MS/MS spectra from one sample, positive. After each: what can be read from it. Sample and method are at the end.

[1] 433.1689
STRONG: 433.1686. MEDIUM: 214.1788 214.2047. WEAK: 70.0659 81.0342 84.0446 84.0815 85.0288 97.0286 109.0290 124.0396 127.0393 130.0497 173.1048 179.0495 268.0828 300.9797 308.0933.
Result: Fragments with one fitting formula: 130.0497 C5H8NO3+, 127.0393 C6H7O3+, 124.0396 C6H6NO2+, 109.0290 C6H5O2+, 97.0286 C5H5O2+, 85.0288 C4H5O2+, 84.0815 C5H10N+, 84.0446 C4H6NO+, 81.0342 C5H5O+, 70.0659 C4H8N+. Retention 4.9 min. CE 40.

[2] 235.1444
STRONG: 72.0814 [C4H10N+] 86.0969 [C5H12N+] 235.1443 [precursor]. MEDIUM: 88.0762 [C4H10NO+] 146.0602 [C9H8NO+] 160.0760 [C10H10NO+] 215.1994. WEAK: 58.0658 84.9602 207.0551 220.9058.
Result: [M+H]+ of C13H18N2O2; a weak lead is CC(O)CNCCc1c[nH]c2ccc(O)cc12 or something close to it. (p = 0.57) The spectrum may be mixed. Retention 4.9 min. CE 40.
Candidates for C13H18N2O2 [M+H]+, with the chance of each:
  CC(O)CNCCc1c[nH]c2ccc(O)cc12, p=13%
  CC(CO)NCCc1c[nH]c2ccc(O)cc12, p=13%
  none of these, p=74%

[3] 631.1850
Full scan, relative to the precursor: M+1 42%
STRONG: 631.1841 [precursor]. MEDIUM: 300.9661 [C4H6NaO14+]. WEAK: 85.9342 161.0544 194.0000 347.0952 [C12H20NaO10+] 470.1234 487.1422 [C19H28NaO13+] 569.1835 [C24H34NaO14+] 571.1640 [C23H32NaO15+].
Result: Ion formula probably C25H36NaO17+. (p = 0.75). Retention 4.9 min. CE 40.

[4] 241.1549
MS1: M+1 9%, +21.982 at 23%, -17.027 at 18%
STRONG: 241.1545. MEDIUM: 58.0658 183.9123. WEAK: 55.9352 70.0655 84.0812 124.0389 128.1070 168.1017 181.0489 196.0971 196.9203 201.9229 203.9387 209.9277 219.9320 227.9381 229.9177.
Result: Ion formula probably C12H21N2O3+. Retention 4.9 min. CE 40.

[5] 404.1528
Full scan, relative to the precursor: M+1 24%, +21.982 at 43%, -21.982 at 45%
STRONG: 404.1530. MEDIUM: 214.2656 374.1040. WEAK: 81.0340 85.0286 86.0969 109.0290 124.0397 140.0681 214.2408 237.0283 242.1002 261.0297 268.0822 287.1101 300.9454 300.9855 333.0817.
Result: Ion formula C15H27NNaO10+; adduct and structure open. This scan alone may not settle the call. Retention 4.9 min. CE 40.

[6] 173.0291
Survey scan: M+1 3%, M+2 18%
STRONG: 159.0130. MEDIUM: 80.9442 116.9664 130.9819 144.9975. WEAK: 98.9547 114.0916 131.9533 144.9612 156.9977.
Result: Likely magnesium adduct ion: MgC4H6N4ONa+. (p = 0.83). Retention 4.9 min. CE 40.

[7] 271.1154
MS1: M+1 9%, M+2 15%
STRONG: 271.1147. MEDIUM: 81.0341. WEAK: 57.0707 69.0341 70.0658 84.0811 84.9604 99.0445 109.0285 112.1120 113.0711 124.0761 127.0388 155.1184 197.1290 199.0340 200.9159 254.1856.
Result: Fragments with one fitting formula: 155.1184 C8H15N2O+, 124.0761 C7H10NO+, 113.0711 C5H9N2O+, 112.1120 C7H14N+, 99.0445 C5H7O2+, 84.0811 C5H10N+, 81.0341 C5H5O+, 70.0658 C4H8N+, 69.0341 C4H5O+, 57.0707 C4H9+. Retention 4.9 min. CE 40.

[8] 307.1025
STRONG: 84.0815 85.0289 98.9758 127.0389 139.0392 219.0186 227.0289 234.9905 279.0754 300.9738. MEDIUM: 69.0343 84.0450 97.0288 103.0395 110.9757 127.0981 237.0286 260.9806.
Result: Mass differences fit C6H12O6 to 127.0389. Fragments with one fitting formula: 139.0392 C7H7O3+, 127.0981 C5H11N4+, 103.0395 C4H7O3+, 97.0288 C5H5O2+, 85.0289 C4H5O2+, 84.0815 C5H10N+, 84.0450 C4H6NO+, 69.0343 C4H5O+. The spectrum may be mixed. Retention 4.9 min. CE 40.

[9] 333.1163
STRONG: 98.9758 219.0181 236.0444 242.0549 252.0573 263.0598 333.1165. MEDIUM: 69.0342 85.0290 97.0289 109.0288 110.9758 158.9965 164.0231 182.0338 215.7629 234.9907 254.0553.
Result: Ion formula C12H22NaO9+; adduct and structure open. This scan alone may not settle the call. The spectrum may be mixed. Retention 4.9 min. CE 40.

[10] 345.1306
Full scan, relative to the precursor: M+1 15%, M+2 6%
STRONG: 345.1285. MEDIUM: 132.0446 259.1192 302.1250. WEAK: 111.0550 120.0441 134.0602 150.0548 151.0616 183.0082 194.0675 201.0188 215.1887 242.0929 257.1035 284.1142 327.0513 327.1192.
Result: Mass differences fit HNCO to 302.1250. Tentative formulas, best first: C15H17N6O4+ 0.54; C14H21N2O8+ 0.11. The first would be C15H16N6O4 as [M+H]+. Assuming C15H17N6O4+: peaks explained: 302.1250 C14H16N5O3+, 284.1142 C14H14N5O2+, 259.1192 C13H15N4O2+, 257.1035 C13H13N4O2+, 242.0929 C13H12N3O2+, 194.0675 C7H8N5O2+, 151.0616 C6H7N4O+, 150.0548 C8H8NO2+, 134.0602 C8H8NO+, 132.0446 C8H6NO+, 120.0441 C7H6NO+, 111.0550 C5H7N2O+. Retention 4.9 min. CE 40.

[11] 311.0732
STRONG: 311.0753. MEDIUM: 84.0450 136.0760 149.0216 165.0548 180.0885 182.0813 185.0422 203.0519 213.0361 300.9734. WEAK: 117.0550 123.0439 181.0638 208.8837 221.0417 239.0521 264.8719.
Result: Mass differences fit C6H10O5 to 149.0216. Fragments with one fitting formula: 117.0550 C5H9O3+, 84.0450 C4H6NO+. The spectrum may be mixed. Retention 4.9 min. CE 40.

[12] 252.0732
STRONG: 136.0620 [C5H6N5+] 162.0775 [C7H8N5+] 252.0724 [precursor]. MEDIUM: 148.0612 188.0571 [C8H6N5O+] 192.0515 [C7H6N5O2+] 206.0661 234.0625 [C9H8N5O3+]. WEAK: 70.0654 84.9601 90.0914 112.0754 [C6H10NO+] 121.0504 135.0665 [C6H7N4+] 193.0975 202.0867 217.0993 238.0148.
Result: Tentatively 2-(9H-purin-6-ylamino)butanedioic acid, O=C(O)CC(Nc1ncnc2[nH]cnc12)C(=O)O (C9H9N5O4, [M+H]+). Class: Carboxylic acids and derivatives. (p = 0.68) The spectrum may be mixed. Retention 4.9 min. CE 40.
Candidates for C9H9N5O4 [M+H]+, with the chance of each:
  2-(9H-purin-6-ylamino)butanedioic acid, O=C(O)CC(Nc1ncnc2[nH]cnc12)C(=O)O, p=68%
  none of these, p=32%

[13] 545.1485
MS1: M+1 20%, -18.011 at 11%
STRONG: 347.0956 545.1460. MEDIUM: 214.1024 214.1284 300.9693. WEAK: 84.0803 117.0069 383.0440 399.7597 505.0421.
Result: Fragments with one fitting formula: 84.0803 C5H10N+. Retention 4.9 min. CE 40.

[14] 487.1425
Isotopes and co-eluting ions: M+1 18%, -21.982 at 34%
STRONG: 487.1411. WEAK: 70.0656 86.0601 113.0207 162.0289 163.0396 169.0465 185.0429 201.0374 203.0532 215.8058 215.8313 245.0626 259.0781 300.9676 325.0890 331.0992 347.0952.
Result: Mass differences fit C6H10O5 to 325.0890. Fragments with one fitting formula: 86.0601 C4H8NO+, 70.0656 C4H8N+. Retention 4.9 min. CE 40.

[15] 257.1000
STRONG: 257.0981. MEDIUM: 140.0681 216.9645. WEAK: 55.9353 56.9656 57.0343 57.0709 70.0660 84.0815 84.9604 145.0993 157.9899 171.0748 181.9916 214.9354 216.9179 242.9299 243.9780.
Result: Fragments with one fitting formula: 84.0815 C5H10N+, 70.0660 C4H8N+, 57.0343 C3H5O+. The spectrum may be mixed. Retention 4.9 min. CE 40.

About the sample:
Sample origin: Triticum aestivum
Mass spectrometer: Thermo Q Exactive HF-X Orbitrap
Sample: strain: Zhengmai 7698; method: positive polarity, C18; extract: 80% methanol; material: grain; sample source: wheat grains; cultivar: ZM7698
Project: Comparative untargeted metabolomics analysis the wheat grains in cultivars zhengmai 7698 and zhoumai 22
